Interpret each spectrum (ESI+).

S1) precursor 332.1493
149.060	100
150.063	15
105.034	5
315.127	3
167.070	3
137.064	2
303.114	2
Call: [M+NH4]+ of C18H18O5, probably Diethylene glycol dibenzoate, O=C(OCCOCCOC(=O)c1ccccc1)c1ccccc1. Likely class: Benzene and substituted derivatives. Confidence 0.73. RT = 1.7 min.
Candidates for C18H18O5 [M+NH4]+, with the chance of each: Diethylene glycol dibenzoate, O=C(OCCOCCOC(=O)c1ccccc1)c1ccccc1 (73%) | none of these (27%)

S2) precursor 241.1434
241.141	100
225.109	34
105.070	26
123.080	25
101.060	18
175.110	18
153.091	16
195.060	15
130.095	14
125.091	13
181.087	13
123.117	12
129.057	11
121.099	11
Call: Low-mass fragments fit 123.117 C9H15+, 105.070 C8H9+. No confident formula. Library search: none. RT = 2.0 min

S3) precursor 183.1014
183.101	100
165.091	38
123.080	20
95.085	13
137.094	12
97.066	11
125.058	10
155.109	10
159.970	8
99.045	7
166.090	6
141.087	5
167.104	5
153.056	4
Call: Mass differences fit H2O to 165.091, C2H4O2 to 123.080. C10H15O3+; most likely C10H14O3 as [M+H]+. No structure assigned. Confidence 0.82. RT = 1.8 min

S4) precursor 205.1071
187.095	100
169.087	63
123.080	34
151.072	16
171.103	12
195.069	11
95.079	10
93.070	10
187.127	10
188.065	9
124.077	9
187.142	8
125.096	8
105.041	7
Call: Mass differences fit 2 H2O to 169.087. C9H17O5+; most likely C9H16O5 as [M+H]+. No structure assigned. A better scan would help confirm this. Confidence 0.77. RT = 2.0 min

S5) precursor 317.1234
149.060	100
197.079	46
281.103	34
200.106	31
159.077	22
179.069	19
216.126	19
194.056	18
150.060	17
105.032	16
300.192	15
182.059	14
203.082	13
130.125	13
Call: Mass differences fit 2 H2O to 281.103. Best ion formula, uncertain: C14H21O8+. A better scan would help confirm this. Confidence 0.76. RT = 2.0 min

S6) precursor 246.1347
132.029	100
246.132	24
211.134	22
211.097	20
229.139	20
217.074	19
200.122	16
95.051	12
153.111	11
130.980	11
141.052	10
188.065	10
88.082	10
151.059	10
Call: Mass differences fit H2O + NH3 to 211.097. Best ion formula, uncertain: C11H20NO5+. A better scan would help confirm this. RT = 1.9 min

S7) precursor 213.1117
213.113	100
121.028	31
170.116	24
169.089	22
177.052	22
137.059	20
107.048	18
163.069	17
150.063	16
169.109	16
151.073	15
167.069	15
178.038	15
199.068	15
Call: Mass differences fit C2H6O to 167.069. C11H17O4+; most likely C11H16O4 as [M+H]+. No structure assigned. Some main peaks are unassigned, so the spectrum may be mixed. RT = 1.8 min

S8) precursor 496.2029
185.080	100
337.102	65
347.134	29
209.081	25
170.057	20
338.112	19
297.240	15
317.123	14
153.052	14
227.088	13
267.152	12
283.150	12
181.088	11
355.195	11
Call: Best ion formula, uncertain: C20H34NO13+. Confidence 0.58. RT = 1.7 min

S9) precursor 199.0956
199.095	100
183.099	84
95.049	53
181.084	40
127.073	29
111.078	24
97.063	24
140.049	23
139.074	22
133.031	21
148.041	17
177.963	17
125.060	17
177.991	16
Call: Mass differences fit H2O to 181.084, C2H4O2 to 139.074. Best ion formula, uncertain: C10H15O4+. Some main peaks are unassigned, so the spectrum may be mixed. RT = 1.9 min

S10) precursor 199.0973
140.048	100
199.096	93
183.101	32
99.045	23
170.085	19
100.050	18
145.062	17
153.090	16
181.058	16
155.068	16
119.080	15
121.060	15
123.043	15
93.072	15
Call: Best ion formula, uncertain: C10H15O4+. RT = 1.8 min

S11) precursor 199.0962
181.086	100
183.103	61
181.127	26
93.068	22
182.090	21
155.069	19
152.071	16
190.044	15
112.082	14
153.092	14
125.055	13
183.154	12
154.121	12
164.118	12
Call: Mass differences fit H2O to 181.086, CH2O2 to 153.092. No confident formula. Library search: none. RT = 1.9 min

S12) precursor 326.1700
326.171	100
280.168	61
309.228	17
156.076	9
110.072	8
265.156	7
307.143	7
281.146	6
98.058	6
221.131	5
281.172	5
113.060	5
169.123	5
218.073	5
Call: Best ion formula, uncertain: C15H24N3O5+. A better scan would help confirm this. RT = 2.0 min

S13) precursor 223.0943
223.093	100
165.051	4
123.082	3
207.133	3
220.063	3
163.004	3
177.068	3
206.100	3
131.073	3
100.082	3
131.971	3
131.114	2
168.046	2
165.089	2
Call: Best ion formula, uncertain: C10H16NaO4+. RT = 1.7 min

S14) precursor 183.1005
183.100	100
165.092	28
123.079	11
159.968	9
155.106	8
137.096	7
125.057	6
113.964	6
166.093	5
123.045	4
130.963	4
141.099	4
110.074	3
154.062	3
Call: Mass differences fit CO to 155.106, CH2O2 to 137.096, C2H4O2 to 123.079. Ion formula C10H15O3+; adduct and structure open. A better scan would help confirm this. RT = 1.7 min

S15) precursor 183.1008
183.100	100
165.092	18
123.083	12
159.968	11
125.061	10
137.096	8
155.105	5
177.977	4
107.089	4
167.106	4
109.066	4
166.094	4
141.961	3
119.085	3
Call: Mass differences fit CH2O2 to 137.096, CH2O2 + H2O to 119.085. C10H15O3+; most likely C10H14O3 as [M+H]+. No structure assigned. RT = 1.7 min

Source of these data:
Species named by the depositors: Homo sapiens
Instrument: maXis
Preparation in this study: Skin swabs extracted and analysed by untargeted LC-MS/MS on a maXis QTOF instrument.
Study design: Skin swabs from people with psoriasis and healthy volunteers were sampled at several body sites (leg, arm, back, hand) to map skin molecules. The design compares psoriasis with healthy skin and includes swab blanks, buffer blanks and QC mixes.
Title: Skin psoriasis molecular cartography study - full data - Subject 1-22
